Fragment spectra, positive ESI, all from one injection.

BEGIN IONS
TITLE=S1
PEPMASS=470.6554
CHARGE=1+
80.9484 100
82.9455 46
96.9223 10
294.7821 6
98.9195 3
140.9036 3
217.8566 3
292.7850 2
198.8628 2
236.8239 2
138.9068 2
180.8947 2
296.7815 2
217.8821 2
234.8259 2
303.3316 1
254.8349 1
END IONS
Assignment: Likely inorganic or metal-containing ion. Estimated probability 0.80. Observed at 0.7 min.

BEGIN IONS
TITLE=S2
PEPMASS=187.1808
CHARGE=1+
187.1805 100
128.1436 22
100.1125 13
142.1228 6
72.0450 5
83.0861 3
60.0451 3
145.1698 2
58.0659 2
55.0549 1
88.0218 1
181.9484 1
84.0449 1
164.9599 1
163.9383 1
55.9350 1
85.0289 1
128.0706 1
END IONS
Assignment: Ion C10H23N2O+, likely [M+H]+ of C10H22N2O; structure open. Class: Carboxylic acids and derivatives. Estimated probability 0.99. Observed at 0.8 min.
Chance of each structure for C10H22N2O [M+H]+: 0.12 N-[6-(ethylamino)hexyl]acetamide, CCNCCCCCCNC(C)=O (in silico); 0.88 something else
Peak formulas, by exact mass: m/z 187.1805 precursor; m/z 145.1698 C8H21N2+ (loss of C2H2O); m/z 142.1228 C8H16NO+ (loss of C2H7N); m/z 128.1436 C8H18N+ (loss of C2H5NO); m/z 100.1125 C6H14N+ (loss of C4H9NO); m/z 84.0449 C4H6NO+; m/z 83.0861 C6H11+; m/z 72.0450 C3H6NO+; m/z 60.0451 C2H6NO+; m/z 58.0659 C3H8N+; m/z 55.0549 C4H7+

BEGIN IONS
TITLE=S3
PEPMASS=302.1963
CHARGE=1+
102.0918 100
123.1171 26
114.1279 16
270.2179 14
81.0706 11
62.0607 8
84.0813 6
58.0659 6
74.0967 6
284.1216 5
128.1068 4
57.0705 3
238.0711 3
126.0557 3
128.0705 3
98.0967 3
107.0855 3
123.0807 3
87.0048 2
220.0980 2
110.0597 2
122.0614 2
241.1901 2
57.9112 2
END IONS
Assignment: [M+H]+ of C15H27NO5; best candidate, uncertain: CC1(C)CC(OC(=O)CCC(=O)O)CC(C)(C)N1CCO. Estimated probability 0.61. Observed at 1.3 min.
Chance of each structure for C15H27NO5 [M+H]+: 0.61 CC1(C)CC(OC(=O)CCC(=O)O)CC(C)(C)N1CCO; 0.05 CC1(C)CC(O)CC(C)(C)N1CCOC(=O)CCC(=O)O; 0.04 CCON1C(C)(C)CC(OC(=O)CCC(=O)O)CC1(C)C; 0.03 CC(O)N1C(C)(C)CC(OC(=O)CCC(=O)O)CC1(C)C; 0.27 something else
Peak formulas, by exact mass: m/z 123.1171 C9H15+; m/z 114.1279 C7H16N+; m/z 102.0918 C5H12NO+; m/z 84.0813 C5H10N+; m/z 81.0706 C6H9+; m/z 74.0967 C4H12N+; m/z 62.0607 C2H8NO+; m/z 58.0659 C3H8N+

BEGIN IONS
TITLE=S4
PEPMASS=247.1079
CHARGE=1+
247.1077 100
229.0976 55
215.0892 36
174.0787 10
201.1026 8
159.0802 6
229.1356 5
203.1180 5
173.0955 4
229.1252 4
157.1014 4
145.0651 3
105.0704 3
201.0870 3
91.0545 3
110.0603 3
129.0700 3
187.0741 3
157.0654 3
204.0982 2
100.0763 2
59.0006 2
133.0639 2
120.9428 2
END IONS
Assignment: Ion C13H15N2O3+, likely [M+H]+ of C13H14N2O3; structure open. Estimated probability 0.85. Observed at 1.5 min.
Peak formulas, by exact mass: m/z 247.1077 precursor; m/z 229.0976 C13H13N2O2+ (loss of H2O); m/z 203.1180 C12H15N2O+ (loss of CO2); m/z 201.1026 C12H13N2O+ (loss of CH2O2); m/z 174.0787 C10H10N2O+•; m/z 159.0802 C11H11O+ (loss of C2H4N2O2); m/z 157.1014 C12H13+ (loss of CH2N2O3); m/z 157.0654 C11H9O+ (loss of C2H6N2O2); m/z 145.0651 C10H9O+; m/z 129.0700 C10H9+; m/z 110.0603 C6H8NO+; m/z 105.0704 C8H9+; m/z 100.0763 C5H10NO+; m/z 91.0545 C7H7+

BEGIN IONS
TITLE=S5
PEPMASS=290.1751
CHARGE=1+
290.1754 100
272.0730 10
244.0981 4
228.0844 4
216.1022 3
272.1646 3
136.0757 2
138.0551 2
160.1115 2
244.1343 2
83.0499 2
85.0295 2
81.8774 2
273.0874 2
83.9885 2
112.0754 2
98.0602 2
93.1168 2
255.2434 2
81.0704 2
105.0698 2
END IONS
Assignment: Composition C17H24NO3+; not identified further. Observed at 2.1 min.

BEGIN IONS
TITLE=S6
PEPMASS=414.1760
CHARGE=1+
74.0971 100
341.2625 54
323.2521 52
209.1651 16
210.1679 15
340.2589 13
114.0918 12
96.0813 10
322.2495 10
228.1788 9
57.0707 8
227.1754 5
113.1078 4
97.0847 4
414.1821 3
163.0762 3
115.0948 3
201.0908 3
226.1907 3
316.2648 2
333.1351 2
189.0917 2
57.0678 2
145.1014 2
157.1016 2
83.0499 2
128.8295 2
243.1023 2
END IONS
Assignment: Tentative composition C19H28NO9+. Some main peaks are unassigned, so the spectrum may be mixed. Observed at 3.0 min.

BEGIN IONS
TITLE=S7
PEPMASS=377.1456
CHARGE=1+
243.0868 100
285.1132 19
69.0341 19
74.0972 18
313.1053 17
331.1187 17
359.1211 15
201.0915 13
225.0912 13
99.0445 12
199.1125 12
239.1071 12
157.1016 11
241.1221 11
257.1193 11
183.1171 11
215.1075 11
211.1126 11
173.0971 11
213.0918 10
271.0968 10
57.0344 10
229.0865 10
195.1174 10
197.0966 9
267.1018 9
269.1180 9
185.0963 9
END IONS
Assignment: [M+H]+ of C17H20N4O6; best candidate, uncertain: Riboflavin, Cc1cc2nc3c(=O)[nH]c(=O)nc-3n(CC(O)C(O)C(O)CO)c2cc1C. Class: Pteridines and derivatives. Estimated probability 0.59. Observed at 3.1 min.
Chance of each structure for C17H20N4O6 [M+H]+: 0.59 Riboflavin, Cc1cc2nc3c(=O)[nH]c(=O)nc-3n(CC(O)C(O)C(O)CO)c2cc1C; 0.13 Cc1ccc2c(nc3c(=O)[nH]c(=O)nc-3n2CC(O)C(O)C(O)CO)c1C; 0.28 something else
Peak formulas, by exact mass: m/z 243.0868 C11H15O6+; m/z 229.0865 C14H13O3+; m/z 225.0912 C15H13O2+; m/z 215.1075 C14H15O2+; m/z 213.0918 C14H13O2+; m/z 211.1126 C15H15O+; m/z 201.0915 C13H13O2+; m/z 199.1125 C14H15O+; m/z 197.0966 C14H13O+; m/z 195.1174 C15H15+; m/z 185.0963 C13H13O+; m/z 183.1171 C14H15+; m/z 173.0971 C12H13O+; m/z 157.1016 C12H13+; m/z 99.0445 C5H7O2+; m/z 74.0972 C4H12N+; m/z 69.0341 C4H5O+; m/z 57.0344 C3H5O+

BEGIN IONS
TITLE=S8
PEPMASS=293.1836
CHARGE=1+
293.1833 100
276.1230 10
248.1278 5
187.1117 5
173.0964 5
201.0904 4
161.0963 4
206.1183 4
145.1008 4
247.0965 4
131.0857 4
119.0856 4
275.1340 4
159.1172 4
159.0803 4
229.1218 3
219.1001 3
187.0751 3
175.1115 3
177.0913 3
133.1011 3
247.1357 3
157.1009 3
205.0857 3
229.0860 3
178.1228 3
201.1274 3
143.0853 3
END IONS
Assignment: No annotation. Observed at 3.6 min.

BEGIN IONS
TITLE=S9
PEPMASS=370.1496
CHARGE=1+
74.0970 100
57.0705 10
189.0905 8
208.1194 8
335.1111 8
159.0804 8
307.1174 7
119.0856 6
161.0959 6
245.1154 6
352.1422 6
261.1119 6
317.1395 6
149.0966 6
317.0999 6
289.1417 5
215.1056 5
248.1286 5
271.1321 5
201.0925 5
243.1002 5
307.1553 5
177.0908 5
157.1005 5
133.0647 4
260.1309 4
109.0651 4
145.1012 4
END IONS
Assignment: Small ions: 159.0804 C11H11O+, 149.0966 C10H13O+, 119.0856 C9H11+, 74.0970 C4H12N+, 57.0705 C4H9+. Observed at 4.1 min.

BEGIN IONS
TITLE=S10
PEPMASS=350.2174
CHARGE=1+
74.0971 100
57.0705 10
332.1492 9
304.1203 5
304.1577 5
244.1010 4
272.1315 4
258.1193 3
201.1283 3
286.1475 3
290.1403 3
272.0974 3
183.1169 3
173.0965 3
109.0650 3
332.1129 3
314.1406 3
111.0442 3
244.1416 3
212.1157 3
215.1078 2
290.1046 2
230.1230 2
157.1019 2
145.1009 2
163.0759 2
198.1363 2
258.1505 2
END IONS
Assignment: Small ions: 74.0971 C4H12N+, 57.0705 C4H9+. Ranked ion formulas (unconfirmed): C16H32NO7+ (47% of fragment height). Observed at 4.2 min.

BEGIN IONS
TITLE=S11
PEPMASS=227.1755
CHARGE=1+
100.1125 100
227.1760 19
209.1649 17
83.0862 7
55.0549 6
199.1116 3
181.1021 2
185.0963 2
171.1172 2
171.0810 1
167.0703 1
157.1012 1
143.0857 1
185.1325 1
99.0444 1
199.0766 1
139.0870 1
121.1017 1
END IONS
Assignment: [M+H]+ of C12H22N2O2; best candidate, uncertain: 1,8-diazacyclotetradecane-2,7-dione, O=C1CCCCC(=O)NCCCCCCN1. Estimated probability 0.63. Observed at 4.8 min.
Chance of each structure for C12H22N2O2 [M+H]+: 0.63 1,8-diazacyclotetradecane-2,7-dione, O=C1CCCCC(=O)NCCCCCCN1; 0.37 something else
Peak formulas, by exact mass: m/z 227.1760 precursor; m/z 209.1649 C12H21N2O+ (loss of H2O); m/z 100.1125 C6H14N+; m/z 83.0862 C6H11+; m/z 55.0549 C4H7+

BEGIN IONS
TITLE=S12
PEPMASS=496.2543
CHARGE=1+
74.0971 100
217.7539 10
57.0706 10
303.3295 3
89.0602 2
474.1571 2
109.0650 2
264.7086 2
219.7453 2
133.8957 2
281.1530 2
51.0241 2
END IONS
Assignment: Tentative composition C25H38NO9+. Class: Carboxylic acids and derivatives. Estimated probability 0.83. Observed at 5.2 min.
Peak formulas, by exact mass: m/z 74.0971 C4H12N+; m/z 57.0706 C4H9+

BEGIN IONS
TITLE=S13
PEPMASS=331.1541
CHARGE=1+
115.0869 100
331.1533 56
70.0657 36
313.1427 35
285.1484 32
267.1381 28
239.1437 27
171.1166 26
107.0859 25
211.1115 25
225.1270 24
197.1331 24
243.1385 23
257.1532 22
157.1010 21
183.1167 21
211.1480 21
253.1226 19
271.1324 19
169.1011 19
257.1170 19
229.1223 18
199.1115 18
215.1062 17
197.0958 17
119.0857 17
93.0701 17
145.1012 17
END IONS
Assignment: Losses from the precursor: CH2O2 to 285.1484, CH2O2 + H2O to 267.1381, C5H8O4 to 199.1115, C6H10O5 to 169.1011. Small ions: 145.1012 C11H13+, 119.0857 C9H11+, 115.0869 C5H11N2O+, 107.0859 C8H11+, 93.0701 C7H9+, 70.0657 C4H8N+. Often a marker: 70.0657 (proline immonium); isomers are possible. Observed at 5.6 min.

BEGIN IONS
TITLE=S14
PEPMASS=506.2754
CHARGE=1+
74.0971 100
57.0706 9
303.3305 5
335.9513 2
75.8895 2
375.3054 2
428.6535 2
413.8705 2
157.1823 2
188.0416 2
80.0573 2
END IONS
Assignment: Small ions: 74.0971 C4H12N+. Ranked ion formulas (unconfirmed): C27H40NO8+ (37% of fragment height). Observed at 6.9 min.

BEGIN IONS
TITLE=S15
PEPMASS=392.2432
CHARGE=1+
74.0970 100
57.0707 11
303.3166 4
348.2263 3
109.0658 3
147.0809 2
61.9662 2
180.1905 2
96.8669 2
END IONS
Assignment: Tentative composition C22H34NO5+. Estimated probability 0.84. Observed at 7.1 min.
Peak formulas, by exact mass: m/z 74.0970 C4H12N+; m/z 57.0707 C4H9+

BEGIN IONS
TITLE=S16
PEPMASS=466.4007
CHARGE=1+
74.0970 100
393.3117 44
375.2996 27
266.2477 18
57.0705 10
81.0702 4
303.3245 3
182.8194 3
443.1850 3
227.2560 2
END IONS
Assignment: Small ions: 74.0970 C4H12N+, 57.0705 C4H9+. Ranked ion formulas (unconfirmed): C27H52N3O3+ (57% of fragment height). Observed at 7.9 min.

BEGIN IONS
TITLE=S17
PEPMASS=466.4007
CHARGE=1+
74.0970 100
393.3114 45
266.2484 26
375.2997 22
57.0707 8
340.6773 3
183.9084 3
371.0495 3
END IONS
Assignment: Ranked ion formulas (unconfirmed): C27H52N3O3+ (64% of fragment height). Top candidate: [M+H]+ of C27H51N3O3. Under C27H52N3O3+: fragments: 393.3114 C23H41N2O3+, 266.2484 C17H32NO+, 74.0970 C4H12N+, 57.0707 C4H9+. Observed at 8.3 min.

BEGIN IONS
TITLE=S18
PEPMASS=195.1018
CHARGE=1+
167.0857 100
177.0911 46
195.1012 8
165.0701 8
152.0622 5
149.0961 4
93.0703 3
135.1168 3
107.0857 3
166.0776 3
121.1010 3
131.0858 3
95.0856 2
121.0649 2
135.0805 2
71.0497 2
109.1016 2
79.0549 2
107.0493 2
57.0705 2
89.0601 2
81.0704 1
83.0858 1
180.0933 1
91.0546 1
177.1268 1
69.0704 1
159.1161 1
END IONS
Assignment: Ion C11H15O3+, likely [M+H]+ of C11H14O3; structure open. Some main peaks are unassigned, so the spectrum may be mixed. Observed at 8.4 min.

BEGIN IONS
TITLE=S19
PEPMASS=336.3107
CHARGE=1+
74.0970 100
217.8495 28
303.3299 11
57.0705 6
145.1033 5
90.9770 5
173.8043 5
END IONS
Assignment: Small ions: 74.0970 C4H12N+, 57.0705 C4H9+. Observed at 8.8 min.

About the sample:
Source given for the study: environmental samples
MS platform: Q Exactive HF
Preparation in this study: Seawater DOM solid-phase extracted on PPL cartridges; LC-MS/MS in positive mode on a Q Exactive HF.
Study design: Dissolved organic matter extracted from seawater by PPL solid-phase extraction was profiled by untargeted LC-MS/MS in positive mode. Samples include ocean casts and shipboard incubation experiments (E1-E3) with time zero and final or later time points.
Run details: method: LC-MS/MS positive mode, Q Exactive HF; setting: incubation experiment E3; material: seawater dissolved organic matter; extract: PPL solid-phase extraction
Dataset: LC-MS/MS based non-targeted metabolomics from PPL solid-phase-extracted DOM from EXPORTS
